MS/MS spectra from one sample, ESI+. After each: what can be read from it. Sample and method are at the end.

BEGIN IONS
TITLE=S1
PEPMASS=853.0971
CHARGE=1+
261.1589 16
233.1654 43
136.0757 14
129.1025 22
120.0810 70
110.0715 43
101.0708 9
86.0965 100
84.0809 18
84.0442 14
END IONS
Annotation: Low-mass fragments fit 136.0757 C8H10NO+, 129.1025 C6H13N2O+, 120.0810 C8H10N+, 110.0715 C5H8N3+, 101.0708 C4H9N2O+, 86.0965 C5H12N+, 84.0809 C5H10N+, 84.0442 C4H6NO+. Commonly read as 120.0810 (phenylalanine immonium), 110.0715 (histidine immonium), 86.0965 (leucine or isoleucine immonium), though other structures fit. The spectrum may be mixed. tR 478 s. Energy setting: 32.

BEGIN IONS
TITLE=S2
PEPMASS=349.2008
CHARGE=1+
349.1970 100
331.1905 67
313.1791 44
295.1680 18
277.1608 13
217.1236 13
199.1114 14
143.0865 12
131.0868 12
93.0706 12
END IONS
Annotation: Mass differences fit H2O to 331.1905, 2 H2O to 313.1791. tR 488 s. Energy setting: 32.

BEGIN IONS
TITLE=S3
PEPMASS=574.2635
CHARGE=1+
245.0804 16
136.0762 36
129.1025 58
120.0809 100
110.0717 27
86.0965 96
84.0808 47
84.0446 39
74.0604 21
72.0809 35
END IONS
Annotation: Low-mass fragments fit 136.0762 C8H10NO+, 129.1025 C6H13N2O+, 120.0809 C8H10N+, 110.0717 C5H8N3+, 86.0965 C5H12N+, 84.0808 C5H10N+, 84.0446 C4H6NO+, 74.0604 C3H8NO+, 72.0809 C4H10N+. Commonly read as 136.0762 (tyrosine immonium), 120.0809 (phenylalanine immonium), 110.0717 (histidine immonium), though other structures fit. The spectrum may be mixed. tR 483 s. Energy setting: 32.

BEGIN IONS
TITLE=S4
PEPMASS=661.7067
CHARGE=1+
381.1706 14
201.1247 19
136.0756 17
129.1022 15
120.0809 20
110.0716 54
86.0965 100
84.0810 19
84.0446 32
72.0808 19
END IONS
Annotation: Low-mass fragments fit 136.0756 C8H10NO+, 129.1022 C6H13N2O+, 120.0809 C8H10N+, 110.0716 C5H8N3+, 86.0965 C5H12N+, 84.0810 C5H10N+, 84.0446 C4H6NO+, 72.0808 C4H10N+. Commonly read as 136.0756 (tyrosine immonium), 120.0809 (phenylalanine immonium), 110.0716 (histidine immonium), though other structures fit. The spectrum may be mixed. tR 487 s. Energy setting: 32.

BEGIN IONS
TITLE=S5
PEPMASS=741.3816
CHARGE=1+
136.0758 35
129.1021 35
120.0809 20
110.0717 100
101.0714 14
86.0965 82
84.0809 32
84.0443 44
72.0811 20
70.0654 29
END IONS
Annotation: Low-mass fragments fit 136.0758 C8H10NO+, 129.1021 C6H13N2O+, 120.0809 C8H10N+, 110.0717 C5H8N3+, 101.0714 C4H9N2O+, 86.0965 C5H12N+, 84.0809 C5H10N+, 84.0443 C4H6NO+, 72.0811 C4H10N+, 70.0654 C4H8N+. Commonly read as 136.0758 (tyrosine immonium), 120.0809 (phenylalanine immonium), 110.0717 (histidine immonium), though other structures fit. tR 482 s. Energy setting: 32.

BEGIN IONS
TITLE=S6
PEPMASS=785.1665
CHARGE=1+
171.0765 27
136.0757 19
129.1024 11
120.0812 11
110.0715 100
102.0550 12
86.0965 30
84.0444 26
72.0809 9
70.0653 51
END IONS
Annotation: Low-mass fragments fit 171.0765 C7H11N2O3+, 136.0757 C8H10NO+, 129.1024 C6H13N2O+, 120.0812 C8H10N+, 110.0715 C5H8N3+, 102.0550 C4H8NO2+, 86.0965 C5H12N+, 84.0444 C4H6NO+, 72.0809 C4H10N+, 70.0653 C4H8N+. Commonly read as 136.0757 (tyrosine immonium), 110.0715 (histidine immonium), 86.0965 (leucine or isoleucine immonium), though other structures fit. The spectrum may be mixed. tR 476 s. Energy setting: 32.

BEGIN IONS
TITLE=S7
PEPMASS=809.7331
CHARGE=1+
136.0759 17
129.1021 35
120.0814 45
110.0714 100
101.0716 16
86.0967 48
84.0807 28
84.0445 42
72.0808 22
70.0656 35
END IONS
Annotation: Low-mass fragments fit 136.0759 C8H10NO+, 129.1021 C6H13N2O+, 120.0814 C8H10N+, 110.0714 C5H8N3+, 86.0967 C5H12N+, 84.0807 C5H10N+, 84.0445 C4H6NO+, 72.0808 C4H10N+, 70.0656 C4H8N+. Commonly read as 136.0759 (tyrosine immonium), 120.0814 (phenylalanine immonium), 110.0714 (histidine immonium), though other structures fit. The spectrum may be mixed. tR 478 s. Energy setting: 32.

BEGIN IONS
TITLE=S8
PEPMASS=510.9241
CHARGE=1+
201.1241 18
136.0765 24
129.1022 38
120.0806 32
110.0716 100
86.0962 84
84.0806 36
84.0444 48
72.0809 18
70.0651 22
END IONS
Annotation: Low-mass fragments fit 129.1022 C6H13N2O+, 120.0806 C8H10N+, 110.0716 C5H8N3+, 86.0962 C5H12N+, 84.0806 C5H10N+, 84.0444 C4H6NO+, 72.0809 C4H10N+, 70.0651 C4H8N+. Commonly read as 120.0806 (phenylalanine immonium), 110.0716 (histidine immonium), 86.0962 (leucine or isoleucine immonium), though other structures fit. The spectrum may be mixed. tR 480 s. Energy setting: 32.

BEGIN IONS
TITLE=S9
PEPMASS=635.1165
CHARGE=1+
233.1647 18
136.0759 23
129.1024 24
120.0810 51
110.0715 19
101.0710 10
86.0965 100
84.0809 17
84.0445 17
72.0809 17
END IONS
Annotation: Low-mass fragments fit 136.0759 C8H10NO+, 129.1024 C6H13N2O+, 120.0810 C8H10N+, 110.0715 C5H8N3+, 101.0710 C4H9N2O+, 86.0965 C5H12N+, 84.0809 C5H10N+, 84.0445 C4H6NO+, 72.0809 C4H10N+. Commonly read as 136.0759 (tyrosine immonium), 120.0810 (phenylalanine immonium), 110.0715 (histidine immonium), though other structures fit. The spectrum may be mixed. tR 484 s. Energy setting: 32.

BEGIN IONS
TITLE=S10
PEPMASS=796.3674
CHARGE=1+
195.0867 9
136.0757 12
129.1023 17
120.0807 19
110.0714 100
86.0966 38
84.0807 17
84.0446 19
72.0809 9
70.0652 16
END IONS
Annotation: Low-mass fragments fit 136.0757 C8H10NO+, 129.1023 C6H13N2O+, 120.0807 C8H10N+, 110.0714 C5H8N3+, 86.0966 C5H12N+, 84.0807 C5H10N+, 84.0446 C4H6NO+, 72.0809 C4H10N+, 70.0652 C4H8N+. Commonly read as 120.0807 (phenylalanine immonium), 110.0714 (histidine immonium), 86.0966 (leucine or isoleucine immonium), though other structures fit. The spectrum may be mixed. tR 484 s. Energy setting: 32.

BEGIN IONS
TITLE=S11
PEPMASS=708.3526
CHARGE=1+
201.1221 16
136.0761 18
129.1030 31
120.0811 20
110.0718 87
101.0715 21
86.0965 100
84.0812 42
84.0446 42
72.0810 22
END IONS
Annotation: Low-mass fragments fit 136.0761 C8H10NO+, 120.0811 C8H10N+, 101.0715 C4H9N2O+, 86.0965 C5H12N+, 84.0812 C5H10N+, 84.0446 C4H6NO+, 72.0810 C4H10N+. Commonly read as 136.0761 (tyrosine immonium), 120.0811 (phenylalanine immonium), 86.0965 (leucine or isoleucine immonium), though other structures fit. The spectrum may be mixed. tR 481 s. Energy setting: 32.

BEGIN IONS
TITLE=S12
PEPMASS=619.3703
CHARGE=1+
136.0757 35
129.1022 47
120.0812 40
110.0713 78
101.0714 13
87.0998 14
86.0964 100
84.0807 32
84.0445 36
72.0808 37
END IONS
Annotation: Tentative formulas, best first: C32H51N4O8+ 0.28. Low-mass fragments fit 136.0757 C8H10NO+, 129.1022 C6H13N2O+, 120.0812 C8H10N+, 110.0713 C5H8N3+, 101.0714 C4H9N2O+, 86.0964 C5H12N+, 84.0807 C5H10N+, 84.0445 C4H6NO+, 72.0808 C4H10N+. Commonly read as 136.0757 (tyrosine immonium), 120.0812 (phenylalanine immonium), 110.0713 (histidine immonium), though other structures fit. The spectrum may be mixed. tR 479 s. Energy setting: 32.

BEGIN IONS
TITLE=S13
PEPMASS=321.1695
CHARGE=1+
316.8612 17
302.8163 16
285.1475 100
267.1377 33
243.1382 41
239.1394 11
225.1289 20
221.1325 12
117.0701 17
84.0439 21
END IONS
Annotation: Ion formula C18H25O5+; adduct and structure open. tR 478 s. Energy setting: 32.

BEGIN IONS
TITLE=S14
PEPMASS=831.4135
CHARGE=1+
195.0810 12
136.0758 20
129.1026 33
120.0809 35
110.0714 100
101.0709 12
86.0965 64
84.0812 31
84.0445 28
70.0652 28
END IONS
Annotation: Low-mass fragments fit 136.0758 C8H10NO+, 129.1026 C6H13N2O+, 120.0809 C8H10N+, 110.0714 C5H8N3+, 101.0709 C4H9N2O+, 86.0965 C5H12N+, 84.0812 C5H10N+, 84.0445 C4H6NO+, 70.0652 C4H8N+. Commonly read as 136.0758 (tyrosine immonium), 120.0809 (phenylalanine immonium), 110.0714 (histidine immonium), though other structures fit. The spectrum may be mixed. tR 476 s. Energy setting: 32.

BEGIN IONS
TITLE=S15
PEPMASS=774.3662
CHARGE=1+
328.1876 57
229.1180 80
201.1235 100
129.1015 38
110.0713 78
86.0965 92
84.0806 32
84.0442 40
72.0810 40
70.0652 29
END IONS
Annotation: Low-mass fragments fit 110.0713 C5H8N3+, 86.0965 C5H12N+, 84.0806 C5H10N+, 84.0442 C4H6NO+, 72.0810 C4H10N+, 70.0652 C4H8N+. Commonly read as 110.0713 (histidine immonium), 86.0965 (leucine or isoleucine immonium), 84.0806 (lysine or pipecolate immonium), though other structures fit. The spectrum may be mixed. tR 481 s. Energy setting: 32.

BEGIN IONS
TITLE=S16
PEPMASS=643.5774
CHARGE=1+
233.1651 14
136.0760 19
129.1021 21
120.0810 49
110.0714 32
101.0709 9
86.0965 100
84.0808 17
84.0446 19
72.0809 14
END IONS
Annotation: Low-mass fragments fit 136.0760 C8H10NO+, 129.1021 C6H13N2O+, 120.0810 C8H10N+, 110.0714 C5H8N3+, 101.0709 C4H9N2O+, 86.0965 C5H12N+, 84.0808 C5H10N+, 84.0446 C4H6NO+, 72.0809 C4H10N+. Commonly read as 136.0760 (tyrosine immonium), 120.0810 (phenylalanine immonium), 110.0714 (histidine immonium), though other structures fit. The spectrum may be mixed. tR 479 s. Energy setting: 32.

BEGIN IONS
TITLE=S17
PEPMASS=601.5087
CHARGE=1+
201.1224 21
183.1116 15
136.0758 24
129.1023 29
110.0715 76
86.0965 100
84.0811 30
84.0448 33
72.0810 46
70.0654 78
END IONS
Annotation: Low-mass fragments fit 136.0758 C8H10NO+, 129.1023 C6H13N2O+, 110.0715 C5H8N3+, 86.0965 C5H12N+, 84.0811 C5H10N+, 84.0448 C4H6NO+, 72.0810 C4H10N+, 70.0654 C4H8N+. Commonly read as 136.0758 (tyrosine immonium), 110.0715 (histidine immonium), 86.0965 (leucine or isoleucine immonium), though other structures fit. The spectrum may be mixed. tR 484 s. Energy setting: 32.

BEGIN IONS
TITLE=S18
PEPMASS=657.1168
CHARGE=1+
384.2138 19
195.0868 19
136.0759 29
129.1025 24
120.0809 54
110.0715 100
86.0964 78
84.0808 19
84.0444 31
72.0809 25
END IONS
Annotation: Low-mass fragments fit 136.0759 C8H10NO+, 129.1025 C6H13N2O+, 120.0809 C8H10N+, 110.0715 C5H8N3+, 86.0964 C5H12N+, 84.0808 C5H10N+, 84.0444 C4H6NO+, 72.0809 C4H10N+. Commonly read as 136.0759 (tyrosine immonium), 120.0809 (phenylalanine immonium), 110.0715 (histidine immonium), though other structures fit. The spectrum may be mixed. tR 484 s. Energy setting: 32.

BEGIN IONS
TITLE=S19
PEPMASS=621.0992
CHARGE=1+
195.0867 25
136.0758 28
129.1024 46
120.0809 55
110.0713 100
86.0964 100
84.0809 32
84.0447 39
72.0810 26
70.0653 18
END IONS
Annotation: Low-mass fragments fit 136.0758 C8H10NO+, 129.1024 C6H13N2O+, 120.0809 C8H10N+, 110.0713 C5H8N3+, 86.0964 C5H12N+, 84.0809 C5H10N+, 84.0447 C4H6NO+, 72.0810 C4H10N+, 70.0653 C4H8N+. Commonly read as 136.0758 (tyrosine immonium), 120.0809 (phenylalanine immonium), 110.0713 (histidine immonium), though other structures fit. The spectrum may be mixed. tR 482 s. Energy setting: 32.

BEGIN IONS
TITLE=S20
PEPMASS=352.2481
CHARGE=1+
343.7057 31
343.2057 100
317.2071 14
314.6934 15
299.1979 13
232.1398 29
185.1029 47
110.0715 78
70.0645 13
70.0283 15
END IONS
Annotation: Ion formula probably C20H34NO4+. The spectrum may be mixed. tR 482 s. Energy setting: 32.

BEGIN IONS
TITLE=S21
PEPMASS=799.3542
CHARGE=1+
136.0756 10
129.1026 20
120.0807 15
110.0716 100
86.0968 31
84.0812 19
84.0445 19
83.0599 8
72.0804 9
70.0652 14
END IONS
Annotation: Low-mass fragments fit 136.0756 C8H10NO+, 129.1026 C6H13N2O+, 120.0807 C8H10N+, 110.0716 C5H8N3+, 86.0968 C5H12N+, 84.0812 C5H10N+, 84.0445 C4H6NO+, 83.0599 C4H7N2+, 72.0804 C4H10N+, 70.0652 C4H8N+. Commonly read as 120.0807 (phenylalanine immonium), 110.0716 (histidine immonium), 86.0968 (leucine or isoleucine immonium), though other structures fit. The spectrum may be mixed. tR 481 s. Energy setting: 32.

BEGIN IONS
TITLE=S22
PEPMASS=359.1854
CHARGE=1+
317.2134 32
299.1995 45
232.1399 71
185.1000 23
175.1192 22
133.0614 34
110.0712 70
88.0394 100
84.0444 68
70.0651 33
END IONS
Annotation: Low-mass fragments fit 110.0712 C5H8N3+, 88.0394 C3H6NO2+, 84.0444 C4H6NO+, 70.0651 C4H8N+. Commonly read as 110.0712 (histidine immonium), 84.0444 (glutamate or glutamine fragment), 70.0651 (proline immonium), though other structures fit. The spectrum may be mixed. tR 482 s. Energy setting: 32.

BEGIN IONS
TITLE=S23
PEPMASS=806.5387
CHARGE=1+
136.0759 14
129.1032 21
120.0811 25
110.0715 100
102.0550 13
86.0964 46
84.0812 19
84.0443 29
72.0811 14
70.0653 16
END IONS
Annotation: Low-mass fragments fit 136.0759 C8H10NO+, 120.0811 C8H10N+, 110.0715 C5H8N3+, 102.0550 C4H8NO2+, 86.0964 C5H12N+, 84.0812 C5H10N+, 84.0443 C4H6NO+, 72.0811 C4H10N+, 70.0653 C4H8N+. Commonly read as 120.0811 (phenylalanine immonium), 110.0715 (histidine immonium), 86.0964 (leucine or isoleucine immonium), though other structures fit. The spectrum may be mixed. tR 478 s. Energy setting: 32.

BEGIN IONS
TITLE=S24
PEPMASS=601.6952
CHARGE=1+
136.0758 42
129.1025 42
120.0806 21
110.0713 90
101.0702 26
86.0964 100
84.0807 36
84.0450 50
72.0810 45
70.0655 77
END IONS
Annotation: Low-mass fragments fit 136.0758 C8H10NO+, 129.1025 C6H13N2O+, 120.0806 C8H10N+, 110.0713 C5H8N3+, 86.0964 C5H12N+, 84.0807 C5H10N+, 84.0450 C4H6NO+, 72.0810 C4H10N+, 70.0655 C4H8N+. Commonly read as 136.0758 (tyrosine immonium), 120.0806 (phenylalanine immonium), 110.0713 (histidine immonium), though other structures fit. The spectrum may be mixed. tR 482 s. Energy setting: 32.

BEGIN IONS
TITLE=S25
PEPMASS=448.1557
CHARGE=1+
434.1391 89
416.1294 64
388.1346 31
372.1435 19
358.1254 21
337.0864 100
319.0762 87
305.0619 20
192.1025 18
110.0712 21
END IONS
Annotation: Mass differences fit CH4O to 416.1294, C2H4O2 to 388.1346. Low-mass fragments fit 110.0712 C5H8N3+. Commonly read as 110.0712 (histidine immonium), though other structures fit. tR 475 s. Energy setting: 32.

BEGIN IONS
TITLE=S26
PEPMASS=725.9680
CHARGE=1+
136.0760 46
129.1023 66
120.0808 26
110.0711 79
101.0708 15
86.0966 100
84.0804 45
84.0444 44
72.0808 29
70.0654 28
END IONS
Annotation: Low-mass fragments fit 136.0760 C8H10NO+, 129.1023 C6H13N2O+, 120.0808 C8H10N+, 110.0711 C5H8N3+, 101.0708 C4H9N2O+, 86.0966 C5H12N+, 84.0804 C5H10N+, 84.0444 C4H6NO+, 72.0808 C4H10N+, 70.0654 C4H8N+. Commonly read as 136.0760 (tyrosine immonium), 120.0808 (phenylalanine immonium), 110.0711 (histidine immonium), though other structures fit. The spectrum may be mixed. tR 476 s. Energy setting: 32.

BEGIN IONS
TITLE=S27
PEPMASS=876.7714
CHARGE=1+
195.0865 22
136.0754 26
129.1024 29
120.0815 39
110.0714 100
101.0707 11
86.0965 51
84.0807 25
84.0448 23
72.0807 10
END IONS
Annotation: Low-mass fragments fit 136.0754 C8H10NO+, 129.1024 C6H13N2O+, 120.0815 C8H10N+, 110.0714 C5H8N3+, 101.0707 C4H9N2O+, 86.0965 C5H12N+, 84.0807 C5H10N+, 84.0448 C4H6NO+, 72.0807 C4H10N+. Commonly read as 136.0754 (tyrosine immonium), 120.0815 (phenylalanine immonium), 110.0714 (histidine immonium), though other structures fit. The spectrum may be mixed. tR 481 s. Energy setting: 32.

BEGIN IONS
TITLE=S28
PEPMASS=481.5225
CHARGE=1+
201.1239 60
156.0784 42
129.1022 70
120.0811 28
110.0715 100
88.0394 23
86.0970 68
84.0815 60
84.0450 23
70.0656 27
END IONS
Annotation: Low-mass fragments fit 129.1022 C6H13N2O+, 120.0811 C8H10N+, 110.0715 C5H8N3+, 88.0394 C3H6NO2+, 86.0970 C5H12N+, 84.0450 C4H6NO+, 70.0656 C4H8N+. Commonly read as 120.0811 (phenylalanine immonium), 110.0715 (histidine immonium), 86.0970 (leucine or isoleucine immonium), though other structures fit. The spectrum may be mixed. tR 484 s. Energy setting: 32.

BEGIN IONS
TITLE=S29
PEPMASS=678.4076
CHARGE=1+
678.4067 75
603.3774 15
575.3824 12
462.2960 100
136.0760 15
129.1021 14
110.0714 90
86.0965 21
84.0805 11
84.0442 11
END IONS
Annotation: Tentative formulas, best first: C34H56N5O9+ 0.16. Mass differences fit C2H5NO2 to 603.3774. Low-mass fragments fit 136.0760 C8H10NO+, 129.1021 C6H13N2O+, 110.0714 C5H8N3+, 86.0965 C5H12N+, 84.0805 C5H10N+, 84.0442 C4H6NO+. Commonly read as 110.0714 (histidine immonium), 86.0965 (leucine or isoleucine immonium), though other structures fit. tR 479 s. Energy setting: 32.

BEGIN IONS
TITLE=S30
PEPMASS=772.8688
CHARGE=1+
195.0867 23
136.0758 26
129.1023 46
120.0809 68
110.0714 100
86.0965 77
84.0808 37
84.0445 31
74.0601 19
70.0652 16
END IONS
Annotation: Low-mass fragments fit 136.0758 C8H10NO+, 129.1023 C6H13N2O+, 120.0809 C8H10N+, 110.0714 C5H8N3+, 86.0965 C5H12N+, 84.0808 C5H10N+, 84.0445 C4H6NO+, 74.0601 C3H8NO+, 70.0652 C4H8N+. Commonly read as 136.0758 (tyrosine immonium), 120.0809 (phenylalanine immonium), 110.0714 (histidine immonium), though other structures fit. The spectrum may be mixed. tR 476 s. Energy setting: 32.

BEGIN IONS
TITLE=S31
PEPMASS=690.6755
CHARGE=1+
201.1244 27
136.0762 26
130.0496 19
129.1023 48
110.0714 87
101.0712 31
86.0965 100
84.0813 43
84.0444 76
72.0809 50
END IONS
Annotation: Low-mass fragments fit 136.0762 C8H10NO+, 130.0496 C5H8NO3+, 129.1023 C6H13N2O+, 110.0714 C5H8N3+, 101.0712 C4H9N2O+, 86.0965 C5H12N+, 84.0813 C5H10N+, 84.0444 C4H6NO+, 72.0809 C4H10N+. Commonly read as 136.0762 (tyrosine immonium), 110.0714 (histidine immonium), 86.0965 (leucine or isoleucine immonium), though other structures fit. The spectrum may be mixed. tR 481 s. Energy setting: 32.

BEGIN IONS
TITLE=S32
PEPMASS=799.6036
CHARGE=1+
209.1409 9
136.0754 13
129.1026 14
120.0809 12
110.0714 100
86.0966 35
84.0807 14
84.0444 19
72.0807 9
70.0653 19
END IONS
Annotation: Low-mass fragments fit 136.0754 C8H10NO+, 129.1026 C6H13N2O+, 120.0809 C8H10N+, 110.0714 C5H8N3+, 86.0966 C5H12N+, 84.0807 C5H10N+, 84.0444 C4H6NO+, 72.0807 C4H10N+, 70.0653 C4H8N+. Commonly read as 110.0714 (histidine immonium), 86.0966 (leucine or isoleucine immonium), 84.0444 (glutamate or glutamine fragment), though other structures fit. The spectrum may be mixed. tR 484 s. Energy setting: 32.

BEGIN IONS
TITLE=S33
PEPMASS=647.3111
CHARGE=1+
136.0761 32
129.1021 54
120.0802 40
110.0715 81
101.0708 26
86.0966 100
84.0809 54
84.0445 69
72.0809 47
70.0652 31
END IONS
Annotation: Low-mass fragments fit 136.0761 C8H10NO+, 129.1021 C6H13N2O+, 110.0715 C5H8N3+, 101.0708 C4H9N2O+, 86.0966 C5H12N+, 84.0809 C5H10N+, 84.0445 C4H6NO+, 72.0809 C4H10N+, 70.0652 C4H8N+. Commonly read as 136.0761 (tyrosine immonium), 110.0715 (histidine immonium), 86.0966 (leucine or isoleucine immonium), though other structures fit. The spectrum may be mixed. tR 483 s. Energy setting: 32.

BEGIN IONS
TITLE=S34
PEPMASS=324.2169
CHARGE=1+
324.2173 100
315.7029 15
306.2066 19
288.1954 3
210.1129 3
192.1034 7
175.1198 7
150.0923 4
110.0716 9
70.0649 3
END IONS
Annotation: Ion formula probably C18H30NO4+. Estimated probability 0.80. tR 487 s. Energy setting: 32.
Annotated peaks: m/z 70.0649 C4H8N+ | m/z 150.0923 C9H12NO+ | m/z 210.1129 C11H16NO3+ | m/z 288.1954 C18H26NO2+ | m/z 306.2066 C18H28NO3+ | m/z 324.2173 C18H30NO4+ (precursor)

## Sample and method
Organism: Homo sapiens
Instrument: Thermo Q Exactive HF-X Orbitrap
Preparation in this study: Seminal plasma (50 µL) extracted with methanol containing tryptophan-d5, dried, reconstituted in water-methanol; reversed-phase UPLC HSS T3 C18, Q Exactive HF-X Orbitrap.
Sample metadata: clinical group: normal semen quality; birth outcome: Live birth; material: seminal plasma; seminal quality: NSQ
Data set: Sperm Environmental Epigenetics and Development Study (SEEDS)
